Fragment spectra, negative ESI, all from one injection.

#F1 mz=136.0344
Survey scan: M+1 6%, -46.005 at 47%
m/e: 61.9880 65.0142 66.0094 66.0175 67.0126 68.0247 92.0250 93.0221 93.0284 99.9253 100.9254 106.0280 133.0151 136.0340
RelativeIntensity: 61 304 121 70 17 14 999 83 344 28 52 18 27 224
Composition C5H3N4O-; not identified further. Likely class: Imidazopyrimidines. What was isolated is the M+1 isotope of that ion. Confidence 0.98. RT = 153 s CE 35.

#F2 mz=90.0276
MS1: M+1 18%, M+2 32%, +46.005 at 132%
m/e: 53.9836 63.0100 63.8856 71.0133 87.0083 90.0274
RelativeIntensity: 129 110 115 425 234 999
Best ion formula, uncertain: C3H5O3-. What was isolated is the M+1 isotope of that ion. RT = 152 s CE 35.

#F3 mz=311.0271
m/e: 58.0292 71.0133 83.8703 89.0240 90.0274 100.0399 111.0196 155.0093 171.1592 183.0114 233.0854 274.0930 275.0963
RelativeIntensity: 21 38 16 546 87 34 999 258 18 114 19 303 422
Composition C10H7N4O8-; not identified further. The spectrum may be mixed. RT = 152 s CE 35.

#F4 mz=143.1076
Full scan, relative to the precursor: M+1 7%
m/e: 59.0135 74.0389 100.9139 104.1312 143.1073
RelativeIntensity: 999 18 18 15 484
Likely formula C8H16O2 ([M-H]-, ion C8H15O2-). Confidence 0.75. RT = 155 s CE 35.
Assigned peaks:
59.0135 C2H3O2- (C6H12 lost)
143.1073 C8H15O2- (precursor)
Structure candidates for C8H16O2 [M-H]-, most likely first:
Hexyl acetate, CCCCCCOC(C)=O, p=0.25
none of these, p=0.75

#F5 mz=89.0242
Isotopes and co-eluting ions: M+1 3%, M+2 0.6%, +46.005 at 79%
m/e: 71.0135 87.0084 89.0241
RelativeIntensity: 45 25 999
Likely formula C3H6O3 ([M-H]-, ion C3H5O3-). This scan alone may not settle the call. Confidence 0.76. RT = 151 s CE 35.
Assigned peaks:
71.0135 C3H3O2- (H2O lost)
89.0241 C3H5O3- (precursor)
Structure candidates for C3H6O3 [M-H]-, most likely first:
Dihydroxyacetone, O=C(CO)CO, p=0.29
Lactic acid, CC(O)C(=O)O, p=0.05
1,1-dihydroxypropan-2-one, CC(=O)C(O)O, p=0.03
none of these, p=0.63

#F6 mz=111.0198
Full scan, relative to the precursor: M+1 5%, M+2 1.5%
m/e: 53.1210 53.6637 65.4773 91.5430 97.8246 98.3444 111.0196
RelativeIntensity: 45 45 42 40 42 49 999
Composition C4H3N2O2-; not identified further. Possibly formed in the source. RT = 151 s CE 35.

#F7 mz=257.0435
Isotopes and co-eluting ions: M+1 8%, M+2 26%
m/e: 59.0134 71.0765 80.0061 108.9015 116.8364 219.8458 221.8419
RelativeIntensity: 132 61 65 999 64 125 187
Reads as inorganic or metal-containing ion. Confidence 0.80. RT = 150 s CE 35.

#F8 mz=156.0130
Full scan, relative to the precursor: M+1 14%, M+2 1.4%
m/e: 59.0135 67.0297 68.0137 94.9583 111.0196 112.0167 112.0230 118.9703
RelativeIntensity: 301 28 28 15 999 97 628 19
Likely formula C5H4N2O4 ([M-H]-, ion C5H3N2O4-). What was isolated is the M+1 isotope of that ion. Confidence 0.92. RT = 150 s CE 35.

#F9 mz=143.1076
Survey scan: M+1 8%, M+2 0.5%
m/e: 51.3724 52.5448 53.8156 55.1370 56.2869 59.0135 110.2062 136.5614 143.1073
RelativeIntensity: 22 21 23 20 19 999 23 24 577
Likely formula C8H16O2 ([M-H]-, ion C8H15O2-). This scan alone may not settle the call. Confidence 0.71. RT = 149 s CE 35.
Assigned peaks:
59.0135 C2H3O2- (C6H12 lost)
143.1073 C8H15O2- (precursor)
Structure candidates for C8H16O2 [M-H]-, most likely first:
Hexyl acetate, CCCCCCOC(C)=O, p=0.22
none of these, p=0.78

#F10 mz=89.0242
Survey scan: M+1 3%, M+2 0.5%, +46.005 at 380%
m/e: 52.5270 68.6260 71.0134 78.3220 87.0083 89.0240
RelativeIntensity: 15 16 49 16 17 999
[M-H]- of C3H6O3, probably Lactic acid, CC(O)C(=O)O. RT = 156 s CE 35.

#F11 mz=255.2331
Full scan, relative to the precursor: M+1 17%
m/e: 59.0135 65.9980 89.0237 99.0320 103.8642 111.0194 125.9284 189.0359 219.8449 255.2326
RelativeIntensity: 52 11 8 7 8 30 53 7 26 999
Likely formula C16H32O2 ([M-H]-, ion C16H31O2-). RT = 149 s CE 35.

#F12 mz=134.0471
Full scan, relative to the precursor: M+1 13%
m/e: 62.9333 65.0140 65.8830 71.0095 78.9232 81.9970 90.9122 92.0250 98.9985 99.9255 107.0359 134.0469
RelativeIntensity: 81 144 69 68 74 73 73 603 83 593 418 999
Tentatively Adenine, Nc1nc[nH]c2ncnc1-2 (C5H5N5, [M-H]-). This scan alone may not settle the call. Confidence 0.52. RT = 153 s CE 35.
Assigned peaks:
65.0140 C3HN2- (C2H3N3 lost)
92.0250 C4H2N3- (CH2N2 lost)
107.0359 C4H3N4- (HCN lost)
134.0469 C5H4N5- (precursor)
Structure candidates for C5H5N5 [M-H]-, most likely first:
Adenine, Nc1nc[nH]c2ncnc1-2, p=0.52
1H-Pyrazolo[3,4-d]pyrimidin-4-amine, Nc1ncnc2[nH]ncc12, p=0.07
none of these, p=0.41

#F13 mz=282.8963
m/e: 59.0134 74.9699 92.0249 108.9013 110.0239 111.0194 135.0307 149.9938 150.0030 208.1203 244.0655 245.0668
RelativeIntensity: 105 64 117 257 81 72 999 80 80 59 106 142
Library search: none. No confident formula. The spectrum may be mixed. RT = 155 s CE 35.

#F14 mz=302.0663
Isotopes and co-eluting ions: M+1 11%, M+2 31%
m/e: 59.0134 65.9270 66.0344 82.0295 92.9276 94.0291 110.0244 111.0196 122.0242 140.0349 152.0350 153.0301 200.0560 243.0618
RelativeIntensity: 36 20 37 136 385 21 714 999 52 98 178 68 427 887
Reads as inorganic or metal-containing ion. This scan alone may not settle the call. Confidence 0.78. RT = 150 s CE 35.

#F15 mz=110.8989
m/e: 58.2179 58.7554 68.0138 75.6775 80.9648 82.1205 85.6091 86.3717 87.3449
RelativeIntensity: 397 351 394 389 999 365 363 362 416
Reads as inorganic or metal-containing ion. This scan alone may not settle the call. Confidence 0.78. The spectrum may be mixed. RT = 149 s CE 35.

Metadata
Sample origin: Vibrio cholerae
Mass spectrometer: Thermo Fusion Orbitrap
Strain: N16961 background
Material: bacterial cells
Method: hilic neg
Sample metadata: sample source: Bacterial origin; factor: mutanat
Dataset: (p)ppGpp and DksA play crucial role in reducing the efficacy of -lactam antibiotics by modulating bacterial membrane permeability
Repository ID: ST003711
